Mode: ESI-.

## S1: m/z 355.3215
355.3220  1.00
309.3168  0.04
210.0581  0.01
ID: Tentative composition C22H43O3-. Likely class: Fatty Acyls. A better scan would help confirm this. (p = 0.86).
Peak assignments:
- 309.3168 = C21H41O- (CH2O2 lost)
- 355.3220 = precursor

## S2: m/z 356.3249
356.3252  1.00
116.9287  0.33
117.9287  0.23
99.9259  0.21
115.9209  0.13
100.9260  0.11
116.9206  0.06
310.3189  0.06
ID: Tentative composition C22H43O3-. What was isolated is the M+1 isotope of that ion.

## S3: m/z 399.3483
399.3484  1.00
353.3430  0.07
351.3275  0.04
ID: Ion formula C24H47O4-; adduct and structure open. (p = 1.00).
Peak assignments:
- 351.3275 = C23H43O2- (CH4O2 lost)
- 353.3430 = C23H45O2- (CH2O2 lost)
- 399.3484 = precursor

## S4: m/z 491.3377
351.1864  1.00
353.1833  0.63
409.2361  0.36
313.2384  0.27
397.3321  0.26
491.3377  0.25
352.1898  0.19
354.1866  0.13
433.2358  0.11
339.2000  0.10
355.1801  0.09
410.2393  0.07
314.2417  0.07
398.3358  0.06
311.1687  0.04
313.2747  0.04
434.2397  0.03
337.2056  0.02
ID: Ion formula C29H47O6-; adduct and structure open. A better scan would help confirm this. Some main peaks are unassigned, so the spectrum may be mixed.

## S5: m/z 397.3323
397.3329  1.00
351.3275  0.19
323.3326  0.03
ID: Ion formula C24H45O4-; adduct and structure open. (p = 1.00).
Peak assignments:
- 323.3326 = C22H43O- (C2H2O3 lost)
- 351.3275 = C23H43O2- (CH2O2 lost)
- 397.3329 = precursor

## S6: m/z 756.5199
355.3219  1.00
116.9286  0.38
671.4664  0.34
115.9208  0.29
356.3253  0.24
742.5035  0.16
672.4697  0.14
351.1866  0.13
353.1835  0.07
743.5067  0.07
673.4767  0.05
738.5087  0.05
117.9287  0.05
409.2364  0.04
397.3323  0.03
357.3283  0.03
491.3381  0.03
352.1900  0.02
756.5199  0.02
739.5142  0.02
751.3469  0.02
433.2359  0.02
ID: Likely formula C41H76NO9P ([M-H]-, ion C41H75NO9P-). A better scan would help confirm this. (p = 0.90).
Peak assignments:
- 355.3219 = C22H43O3-
- 409.2364 = C19H38O7P-
- 671.4664 = C37H68O8P- (C4H7NO lost)
- 738.5087 = C41H73NO8P- (H2O lost)
- 742.5035 = C40H73NO9P- (CH2 lost)
- 756.5199 = precursor

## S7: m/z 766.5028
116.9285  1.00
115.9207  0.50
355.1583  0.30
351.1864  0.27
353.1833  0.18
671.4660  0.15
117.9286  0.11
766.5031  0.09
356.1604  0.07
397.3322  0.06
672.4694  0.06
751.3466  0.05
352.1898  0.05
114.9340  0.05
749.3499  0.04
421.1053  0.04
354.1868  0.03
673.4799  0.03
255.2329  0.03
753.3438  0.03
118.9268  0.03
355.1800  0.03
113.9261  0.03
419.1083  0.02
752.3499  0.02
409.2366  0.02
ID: Tentative composition C42H73NO9P-. A better scan would help confirm this. Some main peaks are unassigned, so the spectrum may be mixed.

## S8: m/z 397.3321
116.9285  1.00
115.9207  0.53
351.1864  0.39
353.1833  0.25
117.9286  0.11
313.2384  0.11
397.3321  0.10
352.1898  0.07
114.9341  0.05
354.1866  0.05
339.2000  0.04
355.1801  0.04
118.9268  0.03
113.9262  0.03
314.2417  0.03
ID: Ion formula C24H45O4-; adduct and structure open. A better scan would help confirm this. Some main peaks are unassigned, so the spectrum may be mixed.

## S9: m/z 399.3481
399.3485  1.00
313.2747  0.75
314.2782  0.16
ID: Ion formula C24H47O4-; adduct and structure open. A better scan would help confirm this. (p = 0.98).
Peak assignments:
- 313.2747 = C19H37O3- (C5H10O lost)
- 399.3485 = precursor

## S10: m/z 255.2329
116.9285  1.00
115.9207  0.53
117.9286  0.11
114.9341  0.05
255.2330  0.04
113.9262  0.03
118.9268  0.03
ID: Tentative composition C16H31O2-. May be an in-source fragment. Some main peaks are unassigned, so the spectrum may be mixed.

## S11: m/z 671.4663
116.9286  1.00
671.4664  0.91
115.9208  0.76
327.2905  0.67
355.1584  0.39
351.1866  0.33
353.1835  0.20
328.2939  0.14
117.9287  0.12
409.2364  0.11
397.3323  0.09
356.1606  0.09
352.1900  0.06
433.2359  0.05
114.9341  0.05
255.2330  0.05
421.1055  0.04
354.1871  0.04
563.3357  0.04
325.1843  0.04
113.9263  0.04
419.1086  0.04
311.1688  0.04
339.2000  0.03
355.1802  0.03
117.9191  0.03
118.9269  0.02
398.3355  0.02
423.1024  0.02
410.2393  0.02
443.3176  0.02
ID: Ion formula C37H68O8P-; adduct and structure open. A better scan would help confirm this.

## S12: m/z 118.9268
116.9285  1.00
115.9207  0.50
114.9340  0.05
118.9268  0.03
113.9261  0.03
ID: Reads as inorganic or metal-containing ion. (p = 0.80).

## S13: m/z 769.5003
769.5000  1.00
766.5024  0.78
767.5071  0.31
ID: Ion formula C42H74O10P-; adduct and structure open. A better scan would help confirm this. Some main peaks are unassigned, so the spectrum may be mixed.

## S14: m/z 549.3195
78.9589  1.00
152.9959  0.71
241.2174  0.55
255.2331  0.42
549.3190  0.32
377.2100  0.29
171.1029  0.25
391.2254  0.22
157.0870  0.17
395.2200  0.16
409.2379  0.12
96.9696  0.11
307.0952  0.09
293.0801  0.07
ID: A weak lead: PA 24:1;O, C27H51O9P, [M-H]-. (p = 0.66).
Peak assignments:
- 78.9589 = O3P-
- 96.9696 = H2O4P-
- 152.9959 = C3H6O5P-
- 157.0870 = C8H13O3-
- 171.1029 = C9H15O3-
- 241.2174 = C15H29O2-
- 255.2331 = C16H31O2-
- 293.0801 = C11H18O7P-
- 307.0952 = C12H20O7P-
- 377.2100 = C18H34O6P- (C9H16O3 lost)
- 391.2254 = C19H36O6P- (C8H14O3 lost)
- 395.2200 = C18H36O7P- (C9H14O2 lost)
- 549.3190 = precursor

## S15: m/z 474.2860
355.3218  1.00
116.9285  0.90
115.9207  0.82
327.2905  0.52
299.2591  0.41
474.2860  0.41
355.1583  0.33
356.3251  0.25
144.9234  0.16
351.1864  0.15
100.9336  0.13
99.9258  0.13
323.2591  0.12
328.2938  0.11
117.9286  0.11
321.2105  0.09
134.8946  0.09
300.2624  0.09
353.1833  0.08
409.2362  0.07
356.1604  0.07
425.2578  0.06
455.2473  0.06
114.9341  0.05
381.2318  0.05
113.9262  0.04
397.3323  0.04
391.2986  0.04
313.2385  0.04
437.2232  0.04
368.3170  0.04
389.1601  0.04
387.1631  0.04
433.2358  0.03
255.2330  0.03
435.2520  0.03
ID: Ion formula C28H42O4P-; adduct and structure open. What was isolated is the M+1 isotope of that ion.
